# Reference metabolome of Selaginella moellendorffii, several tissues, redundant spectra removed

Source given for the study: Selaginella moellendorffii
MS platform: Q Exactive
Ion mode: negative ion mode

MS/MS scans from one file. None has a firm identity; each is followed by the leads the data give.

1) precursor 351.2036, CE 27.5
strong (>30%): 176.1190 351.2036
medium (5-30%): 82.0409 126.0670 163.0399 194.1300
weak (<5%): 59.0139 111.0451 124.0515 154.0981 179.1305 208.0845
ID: Small ions: 126.0670 C5H8N3O-, 124.0515 C5H6N3O-, 111.0451 C6H7O2-, 82.0409 C3H4N3-.

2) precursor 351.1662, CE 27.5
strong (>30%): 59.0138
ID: Ion formula probably C15H27O9-. Estimated probability 0.89.

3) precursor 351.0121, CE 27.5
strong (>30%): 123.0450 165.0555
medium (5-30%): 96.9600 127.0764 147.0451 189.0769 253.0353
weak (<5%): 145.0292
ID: Formula candidates: C11H12O11P-, score 0.56; C14H11N2O5S2-, score 0.17. The first would be C11H13O11P as [M-H]-. Losses from the precursor: H3PO4 to 253.0353. Small ions: 127.0764 C7H11O2-, 123.0450 C7H7O2-.
